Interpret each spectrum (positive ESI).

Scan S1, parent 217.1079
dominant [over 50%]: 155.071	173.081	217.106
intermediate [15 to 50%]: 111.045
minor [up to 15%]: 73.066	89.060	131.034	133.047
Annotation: Candidate ion formulas, none certain: C10H17O5+ (92% of fragment height). Top candidate: [M+H]+ of C10H16O5. Assuming C10H17O5+: assigned ions: 173.081 C8H13O4+, 155.071 C8H11O3+, 131.034 C5H7O4+, 111.045 C6H7O2+, 89.060 C4H9O2+, 73.066 C4H9O+. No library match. Observed at 19.9 min.

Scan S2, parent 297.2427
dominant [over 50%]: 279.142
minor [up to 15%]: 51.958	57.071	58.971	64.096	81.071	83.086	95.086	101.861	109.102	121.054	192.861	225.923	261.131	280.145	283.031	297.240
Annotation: Composition C18H33O3+; not identified further. A better scan would help confirm this. Much of the strong signal is not assigned to this ion. Observed at 20.0 min.

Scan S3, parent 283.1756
dominant [over 50%]: 69.071 [C5H9+]	81.071 [C6H9+]	83.086 [C6H11+]	95.086 [C7H11+ (C5H16O7 lost)]	109.102 [C8H13+ (C4H14O7 lost)]
intermediate [15 to 50%]: 57.071 [C4H9+]	67.055 [C5H7+]	71.086 [C5H11+]	83.050 [C5H7O+]	85.102 [C6H13+ (C6H14O7 lost)]	89.060 [C4H9O2+ (C8H18O5 lost)]	97.065 [C6H9O+ (C6H18O6 lost)]	97.102 [C7H13+ (C5H14O7 lost)]	101.060 [C5H9O2+ (C7H18O5 lost)]	121.102 [C9H13+ (C3H14O7 lost)]	133.086 [C6H13O3+ (C6H14O4 lost)]	135.117 [C10H15+ (C2H12O7 lost)]	265.254
Annotation: Likely formula C12H26O7 ([M+H]+, ion C12H27O7+). Estimated probability 0.76. Observed at 19.9 min.
Possible structures for C12H26O7 [M+H]+ (probability): Hexaethylene glycol, OCCOCCOCCOCCOCCOCCO: 0.29; none of these: 0.71

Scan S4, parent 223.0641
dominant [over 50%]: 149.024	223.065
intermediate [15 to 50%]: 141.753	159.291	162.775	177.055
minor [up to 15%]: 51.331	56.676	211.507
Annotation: Likely calcium adduct ion: CaC10H15O3+. Estimated probability 0.57. Observed at 19.8 min.

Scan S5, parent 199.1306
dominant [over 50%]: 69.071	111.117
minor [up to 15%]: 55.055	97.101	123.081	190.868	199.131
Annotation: Low-mass fragments fit 123.081 C8H11O+. Candidate ion formulas, none certain: C9H20NaO3+ (91% of fragment height). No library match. Observed at 19.9 min.

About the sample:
Source given for the study: C57BL/6
Instrument: Q-Exactive
Study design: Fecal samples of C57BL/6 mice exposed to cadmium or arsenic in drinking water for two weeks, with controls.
Method: nanoLC Q-Exactive positive DDA
Study: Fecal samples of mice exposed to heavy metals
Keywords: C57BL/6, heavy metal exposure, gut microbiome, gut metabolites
